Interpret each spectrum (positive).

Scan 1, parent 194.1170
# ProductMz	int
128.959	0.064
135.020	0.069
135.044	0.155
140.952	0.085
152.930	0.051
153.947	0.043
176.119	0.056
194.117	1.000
Tentative composition C11H16NO2+. Observed at 642 s.

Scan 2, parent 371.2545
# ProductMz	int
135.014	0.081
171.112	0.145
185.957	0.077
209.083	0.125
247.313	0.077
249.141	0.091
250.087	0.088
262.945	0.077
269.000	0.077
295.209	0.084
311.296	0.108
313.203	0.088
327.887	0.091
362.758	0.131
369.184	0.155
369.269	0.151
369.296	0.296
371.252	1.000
Tentative composition C22H36NaO3+. This ion alone may not settle the call. Observed at 615 s.

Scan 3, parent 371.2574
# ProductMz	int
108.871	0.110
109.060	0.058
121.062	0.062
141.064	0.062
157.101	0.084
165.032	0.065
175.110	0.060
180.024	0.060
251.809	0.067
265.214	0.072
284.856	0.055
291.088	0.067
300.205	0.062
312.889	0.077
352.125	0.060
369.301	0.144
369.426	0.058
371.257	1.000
Tentative composition C24H35O3+. Observed at 614 s.

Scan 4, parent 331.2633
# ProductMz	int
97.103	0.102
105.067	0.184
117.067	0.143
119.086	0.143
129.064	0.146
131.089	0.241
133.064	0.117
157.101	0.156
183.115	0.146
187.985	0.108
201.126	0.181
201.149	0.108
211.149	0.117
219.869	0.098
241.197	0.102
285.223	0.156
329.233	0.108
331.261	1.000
Ion formula C22H35O2+; adduct and structure open. Observed at 614 s.

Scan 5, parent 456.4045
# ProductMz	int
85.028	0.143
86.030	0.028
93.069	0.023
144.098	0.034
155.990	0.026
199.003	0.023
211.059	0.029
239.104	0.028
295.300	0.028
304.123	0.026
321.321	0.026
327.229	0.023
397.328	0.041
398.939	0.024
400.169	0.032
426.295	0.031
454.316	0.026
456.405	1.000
Tentative composition C27H54NO4+. Observed at 624 s.

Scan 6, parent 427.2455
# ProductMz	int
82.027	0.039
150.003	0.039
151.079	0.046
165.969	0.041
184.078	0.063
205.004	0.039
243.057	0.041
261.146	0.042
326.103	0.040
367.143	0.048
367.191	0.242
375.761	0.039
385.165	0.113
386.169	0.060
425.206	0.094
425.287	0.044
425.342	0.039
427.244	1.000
Unassigned. Observed at 616 s.

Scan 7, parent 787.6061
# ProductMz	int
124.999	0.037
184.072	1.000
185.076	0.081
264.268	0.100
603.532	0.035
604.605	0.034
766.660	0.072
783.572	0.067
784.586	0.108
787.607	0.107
Tentative composition C44H85NO8P+. What was isolated is the M+1 isotope of that ion. Observed at 648 s.

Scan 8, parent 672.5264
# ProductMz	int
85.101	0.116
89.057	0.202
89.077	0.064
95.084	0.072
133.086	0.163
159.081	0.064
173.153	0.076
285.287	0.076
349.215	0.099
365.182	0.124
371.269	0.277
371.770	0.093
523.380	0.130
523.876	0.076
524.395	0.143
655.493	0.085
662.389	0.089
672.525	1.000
Mass differences fit NH3 to 655.493. By mass alone: 173.153 C10H21O2+, 85.101 C6H13+. Observed at 623 s.

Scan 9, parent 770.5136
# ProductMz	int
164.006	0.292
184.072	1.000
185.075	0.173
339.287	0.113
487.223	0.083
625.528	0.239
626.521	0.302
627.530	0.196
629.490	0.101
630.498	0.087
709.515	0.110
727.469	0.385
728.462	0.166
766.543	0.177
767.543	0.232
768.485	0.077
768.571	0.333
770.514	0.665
Mass differences fit C3H6 to 728.462, C2H8NO4P to 629.490. Observed at 656 s.

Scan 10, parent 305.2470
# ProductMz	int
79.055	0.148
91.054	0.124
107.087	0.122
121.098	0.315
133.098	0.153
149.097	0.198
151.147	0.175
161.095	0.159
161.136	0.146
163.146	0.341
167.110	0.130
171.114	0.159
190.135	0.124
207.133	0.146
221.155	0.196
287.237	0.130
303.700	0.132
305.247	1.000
A weak lead: FA 20:4, C20H32O2, [M+H]+. Observed at 624 s.

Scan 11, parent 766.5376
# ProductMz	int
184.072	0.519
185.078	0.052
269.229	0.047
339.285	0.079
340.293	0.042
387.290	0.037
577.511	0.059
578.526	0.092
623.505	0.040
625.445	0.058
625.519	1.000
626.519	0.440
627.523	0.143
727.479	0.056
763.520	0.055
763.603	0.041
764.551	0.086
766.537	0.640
Ion formula C43H77NO8P+; adduct and structure open. Observed at 668 s.

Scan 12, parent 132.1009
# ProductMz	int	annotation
86.070	0.047
86.096	1.000	C5H12N+ (CH2O2 lost)
111.020	0.099
121.964	0.086
132.100	0.970	precursor
[M+H]+ of C6H13NO2; a weak lead is Leucine, CC(C)CC(N)C(=O)O or something close to it. Likely class: Carboxylic acids and derivatives. A better scan would help confirm this. Observed at 646 s.
Structure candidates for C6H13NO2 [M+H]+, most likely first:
- Leucine, CC(C)CC(N)C(=O)O (0.51)
- Isoleucine, CCC(C)C(N)C(=O)O (0.04)
- something else (0.45)

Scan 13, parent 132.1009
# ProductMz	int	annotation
86.096	0.647	C5H12N+ (CH2O2 lost)
87.099	0.021
91.008	0.020
92.004	0.028
101.009	0.020
109.016	0.026
111.020	0.091
112.016	0.048
115.052	0.026
115.967	0.048
117.044	0.027
121.022	0.026
121.963	0.061
132.101	1.000	precursor
Ion C6H14NO2+, likely [M+H]+ of C6H13NO2; structure open. Likely class: Carboxylic acids and derivatives. A better scan would help confirm this. Observed at 647 s.
Structure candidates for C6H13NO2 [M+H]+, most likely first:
- Leucine, CC(C)CC(N)C(=O)O (0.45)
- Isoleucine, CCC(C)C(N)C(=O)O (0.09)
- something else (0.46)

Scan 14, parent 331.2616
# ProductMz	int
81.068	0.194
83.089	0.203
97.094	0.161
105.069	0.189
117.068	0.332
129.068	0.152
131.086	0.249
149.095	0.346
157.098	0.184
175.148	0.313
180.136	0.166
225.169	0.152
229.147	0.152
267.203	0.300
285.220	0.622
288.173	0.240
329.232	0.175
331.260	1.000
Ion formula C22H35O2+; adduct and structure open. Observed at 614 s.

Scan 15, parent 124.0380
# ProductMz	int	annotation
80.050	0.038	C5H6N+ (CO2 lost)
84.950	0.023
116.969	0.013
124.038	1.000	precursor
[M+H]+ of C6H5NO2; a weak lead is nicotinic acid, O=C(O)c1cccnc1 or something close to it. A better scan would help confirm this. Observed at 641 s.
Structure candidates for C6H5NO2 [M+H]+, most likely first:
- nicotinic acid, O=C(O)c1cccnc1 (0.49)
- Isonicotinic acid, O=C(O)c1ccncc1 (0.07)
- Picolinic acid, O=C(O)c1ccccn1 (0.04)
- something else (0.40)

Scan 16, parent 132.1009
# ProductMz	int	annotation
86.096	0.738	C5H12N+ (CH2O2 lost)
88.004	0.035
91.903	0.023
97.007	0.058
100.011	0.026
101.010	0.046
111.021	0.097
112.017	0.024
120.029	0.026
121.965	0.065
132.101	1.000	precursor
[M+H]+ of C6H13NO2; a weak lead is Leucine, CC(C)CC(N)C(=O)O or something close to it. Likely class: Carboxylic acids and derivatives. A better scan would help confirm this. Observed at 644 s.
Structure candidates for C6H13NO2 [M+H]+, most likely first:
- Leucine, CC(C)CC(N)C(=O)O (0.57)
- Isoleucine, CCC(C)C(N)C(=O)O (0.08)
- something else (0.35)

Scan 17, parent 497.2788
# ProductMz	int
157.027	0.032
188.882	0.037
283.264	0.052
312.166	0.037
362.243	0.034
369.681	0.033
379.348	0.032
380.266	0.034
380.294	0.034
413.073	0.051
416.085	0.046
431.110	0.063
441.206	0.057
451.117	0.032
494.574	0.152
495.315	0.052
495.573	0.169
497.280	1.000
Tentative composition C28H43NaO4P+. This ion alone may not settle the call. Observed at 653 s.

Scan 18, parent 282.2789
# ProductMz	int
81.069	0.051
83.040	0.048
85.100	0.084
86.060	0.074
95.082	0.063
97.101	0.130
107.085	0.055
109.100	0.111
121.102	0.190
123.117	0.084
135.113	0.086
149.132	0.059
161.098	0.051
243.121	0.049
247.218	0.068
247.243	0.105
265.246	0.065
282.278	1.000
Ion formula C18H36NO+; adduct and structure open. Observed at 617 s.

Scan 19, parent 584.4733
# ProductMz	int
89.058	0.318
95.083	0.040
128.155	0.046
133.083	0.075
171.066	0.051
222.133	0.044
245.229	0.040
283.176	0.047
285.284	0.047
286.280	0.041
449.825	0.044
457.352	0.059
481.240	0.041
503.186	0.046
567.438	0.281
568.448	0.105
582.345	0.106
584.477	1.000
Unassigned. Observed at 625 s.

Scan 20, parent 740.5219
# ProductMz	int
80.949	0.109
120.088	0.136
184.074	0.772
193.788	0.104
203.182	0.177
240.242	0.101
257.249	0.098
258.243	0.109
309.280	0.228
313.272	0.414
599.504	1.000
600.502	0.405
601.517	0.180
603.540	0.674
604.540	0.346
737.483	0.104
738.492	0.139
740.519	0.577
Ion formula C41H75NO8P+; adduct and structure open. Observed at 665 s.

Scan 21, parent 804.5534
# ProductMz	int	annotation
86.096	0.075	C5H12N+
146.979	0.155
184.071	1.000	C5H15NO4P+
185.152	0.049	C11H21O2+
186.074	0.066
264.270	0.233
283.995	0.049	C10H7NO7P+
599.504	0.066
600.498	0.060
612.607	0.049
621.485	0.162
622.488	0.088
625.516	0.062
745.477	0.174	C43H70O8P+ (C3H9N lost)
749.519	0.079
750.515	0.058	C46H73NO5P+ (3 H2O lost)
802.545	0.112
804.548	0.481
Likely the lipid PC 38:7 (C46H78NO8P, [M+H]+). Observed at 654 s.

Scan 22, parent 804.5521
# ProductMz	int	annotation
86.094	0.052
146.981	0.333	C2H5NaO4P+
184.073	0.222
264.271	0.030
465.239	0.025	C25H38O6P+
599.505	0.102	C34H73NaO4P+
600.508	0.045
603.535	0.025
621.485	0.188
622.487	0.094
623.499	0.046
625.510	0.056
626.522	0.030
745.477	0.182	C41H71NaO8P+ (C3H9N lost)
746.479	0.065
749.512	0.080	C43H74O8P+ (CH6NNa lost)
802.539	0.089
804.552	1.000	precursor
A weak lead: PC 36:4, C44H80NO8P, [M+Na]+. Observed at 653 s.

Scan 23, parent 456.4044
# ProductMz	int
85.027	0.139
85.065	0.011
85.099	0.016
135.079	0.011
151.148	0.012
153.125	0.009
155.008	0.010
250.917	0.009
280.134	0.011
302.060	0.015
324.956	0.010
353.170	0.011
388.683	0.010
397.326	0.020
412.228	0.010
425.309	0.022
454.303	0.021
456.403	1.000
Tentative composition C27H54NO4+. Observed at 621 s.

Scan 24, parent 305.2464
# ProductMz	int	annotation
79.055	0.040
95.085	0.050	C7H11+
107.085	0.076	C8H11+
121.100	0.099	C9H13+
131.082	0.048
133.099	0.045
145.098	0.039
147.116	0.043	C11H15+
153.091	0.057	C9H13O2+
161.094	0.037	C11H13O+
177.161	0.041	C13H21+
179.104	0.037
207.140	0.118
209.153	0.040	C13H21O2+ (C7H12 lost)
221.151	0.084	C14H21O2+ (C6H12 lost)
235.169	0.060	C15H23O2+ (C5H10 lost)
287.237	0.198	C20H31O+ (H2O lost)
305.247	1.000	precursor
A weak lead: FA 20:4, C20H32O2, [M+H]+. Observed at 623 s.

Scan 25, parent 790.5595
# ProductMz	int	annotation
124.999	0.040	C2H6O4P+
184.073	1.000
185.077	0.117
603.534	0.075	C39H71O4+
605.543	0.032
786.606	0.171
787.608	0.202
788.531	0.048
788.607	0.070
790.561	0.135	precursor
A weak lead: PC 34:2;O2, C42H80NO10P, [M+H]+. A better scan would help confirm this. Observed at 663 s.

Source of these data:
Source: Mus musculus
Acquired on: maXis
Health: autism spectrum disorder model
Dataset: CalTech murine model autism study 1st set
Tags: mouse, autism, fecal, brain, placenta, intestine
